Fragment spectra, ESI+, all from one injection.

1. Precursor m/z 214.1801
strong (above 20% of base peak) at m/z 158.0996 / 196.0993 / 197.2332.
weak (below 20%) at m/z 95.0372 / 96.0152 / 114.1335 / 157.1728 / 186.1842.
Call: Ion formula C12H24NO2+; adduct and structure open. This scan alone may not settle the call. Much of the strong signal is not assigned to this ion. Retention time: 345 s.

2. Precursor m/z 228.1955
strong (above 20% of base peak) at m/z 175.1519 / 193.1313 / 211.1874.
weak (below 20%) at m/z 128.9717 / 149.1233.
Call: Best ion formula, uncertain: C13H26NO2+. This scan alone may not settle the call. Much of the strong signal is not assigned to this ion. Retention time: 376 s.

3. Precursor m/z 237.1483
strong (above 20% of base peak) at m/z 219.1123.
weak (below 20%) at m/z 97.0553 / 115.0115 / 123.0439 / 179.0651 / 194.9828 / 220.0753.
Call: Ion formula C14H21O3+; adduct and structure open. This scan alone may not settle the call. Much of the strong signal is not assigned to this ion. Retention time: 377 s.

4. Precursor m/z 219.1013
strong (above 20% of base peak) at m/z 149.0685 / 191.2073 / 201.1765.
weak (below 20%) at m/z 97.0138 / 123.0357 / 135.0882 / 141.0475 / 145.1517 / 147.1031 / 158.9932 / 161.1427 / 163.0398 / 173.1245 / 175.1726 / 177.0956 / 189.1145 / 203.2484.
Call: Ion formula C13H15O3+; adduct and structure open. This scan alone may not settle the call. Much of the strong signal is not assigned to this ion. Retention time: 378 s.

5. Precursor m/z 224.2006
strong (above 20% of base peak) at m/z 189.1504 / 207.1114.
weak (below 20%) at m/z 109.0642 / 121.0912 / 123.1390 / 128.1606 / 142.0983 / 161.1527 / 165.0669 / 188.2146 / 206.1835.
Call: Ion formula C14H26NO+; adduct and structure open. This scan alone may not settle the call. Much of the strong signal is not assigned to this ion. Retention time: 380 s.

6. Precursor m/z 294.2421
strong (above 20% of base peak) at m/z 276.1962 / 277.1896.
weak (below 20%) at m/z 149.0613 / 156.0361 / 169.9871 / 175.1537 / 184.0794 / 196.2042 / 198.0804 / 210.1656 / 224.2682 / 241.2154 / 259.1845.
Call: Best ion formula, uncertain: C18H32NO2+. This scan alone may not settle the call. Much of the strong signal is not assigned to this ion. Retention time: 381 s.

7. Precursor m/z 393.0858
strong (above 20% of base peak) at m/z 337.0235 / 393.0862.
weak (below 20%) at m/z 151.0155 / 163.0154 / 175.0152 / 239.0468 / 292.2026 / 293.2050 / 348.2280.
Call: Mass differences fit C4H8 to 337.0235. Candidate ion formulas, none certain: C15H23O8P2+ 0.18. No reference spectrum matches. Retention time: 393 s.

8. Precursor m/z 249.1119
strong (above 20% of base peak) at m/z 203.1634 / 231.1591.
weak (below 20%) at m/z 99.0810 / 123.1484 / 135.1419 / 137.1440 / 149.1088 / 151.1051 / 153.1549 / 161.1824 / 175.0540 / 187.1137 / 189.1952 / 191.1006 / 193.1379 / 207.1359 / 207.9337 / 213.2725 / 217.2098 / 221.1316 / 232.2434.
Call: Ion formula C14H17O4+; adduct and structure open. This scan alone may not settle the call. Much of the strong signal is not assigned to this ion. Retention time: 396 s.

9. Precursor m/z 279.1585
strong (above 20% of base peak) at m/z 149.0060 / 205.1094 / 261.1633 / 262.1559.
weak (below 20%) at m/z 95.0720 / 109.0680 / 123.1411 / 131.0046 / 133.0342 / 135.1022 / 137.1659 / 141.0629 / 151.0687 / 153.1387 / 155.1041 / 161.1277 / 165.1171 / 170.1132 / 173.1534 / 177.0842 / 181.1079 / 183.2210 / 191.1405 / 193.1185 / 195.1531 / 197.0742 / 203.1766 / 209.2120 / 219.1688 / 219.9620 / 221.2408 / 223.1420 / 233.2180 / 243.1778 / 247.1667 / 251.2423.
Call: Best ion formula, uncertain: C16H23O4+. Much of the strong signal is not assigned to this ion. Retention time: 405 s.

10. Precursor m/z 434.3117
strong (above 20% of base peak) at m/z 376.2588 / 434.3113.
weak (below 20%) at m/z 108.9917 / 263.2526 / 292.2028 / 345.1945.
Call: Likely formula C23H39N5O3 ([M+H]+, ion C23H40N5O3+). (p = 0.76). Retention time: 422 s.
Annotated peaks: 376.2588: C21H34N3O3+ loss of C2H6N2 | 434.3113: precursor

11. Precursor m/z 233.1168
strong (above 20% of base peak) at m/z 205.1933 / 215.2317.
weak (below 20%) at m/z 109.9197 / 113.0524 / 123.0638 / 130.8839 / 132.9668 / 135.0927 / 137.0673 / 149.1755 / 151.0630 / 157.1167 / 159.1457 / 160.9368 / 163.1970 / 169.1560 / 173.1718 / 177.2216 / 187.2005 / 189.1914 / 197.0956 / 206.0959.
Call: Ion formula C14H17O3+; adduct and structure open. This scan alone may not settle the call. Much of the strong signal is not assigned to this ion. Retention time: 424 s.

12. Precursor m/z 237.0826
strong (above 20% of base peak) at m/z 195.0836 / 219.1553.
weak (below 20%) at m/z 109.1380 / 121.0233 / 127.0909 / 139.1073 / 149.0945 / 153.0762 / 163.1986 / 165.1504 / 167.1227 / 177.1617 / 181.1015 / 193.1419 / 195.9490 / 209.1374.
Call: Probably not a sample metabolite as such: calcium adduct ion, CaC8H21O3S+. This scan alone may not settle the call. (p = 0.70). Retention time: 467 s.

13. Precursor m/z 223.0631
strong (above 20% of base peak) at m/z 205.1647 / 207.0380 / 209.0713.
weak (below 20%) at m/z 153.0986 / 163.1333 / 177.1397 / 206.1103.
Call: Likely siloxane background ion. This scan alone may not settle the call. (p = 0.93). Retention time: 496 s.

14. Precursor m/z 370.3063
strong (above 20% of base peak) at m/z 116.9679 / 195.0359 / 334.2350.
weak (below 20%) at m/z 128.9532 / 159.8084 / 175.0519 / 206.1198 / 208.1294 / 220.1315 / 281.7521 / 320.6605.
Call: Best ion formula, uncertain: C20H40N3O3+. This scan alone may not settle the call. Much of the strong signal is not assigned to this ion. Retention time: 517 s.

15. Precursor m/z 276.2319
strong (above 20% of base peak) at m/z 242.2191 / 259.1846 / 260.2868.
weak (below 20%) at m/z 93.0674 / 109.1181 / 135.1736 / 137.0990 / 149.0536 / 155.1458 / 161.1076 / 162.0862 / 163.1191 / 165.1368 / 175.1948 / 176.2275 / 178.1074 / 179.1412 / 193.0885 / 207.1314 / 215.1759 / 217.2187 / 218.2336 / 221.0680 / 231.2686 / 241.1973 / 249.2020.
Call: Ion formula C18H30NO+; adduct and structure open. This scan alone may not settle the call. Much of the strong signal is not assigned to this ion. Retention time: 519 s.

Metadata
Species: Homo sapiens
Mass spectrometer: LTQ Orbitrap Velos
Method: lipidomics, positive mode
Material: Calu-3 2B4 cells
Treatment: mock infection
Time: 24 hours
Dataset: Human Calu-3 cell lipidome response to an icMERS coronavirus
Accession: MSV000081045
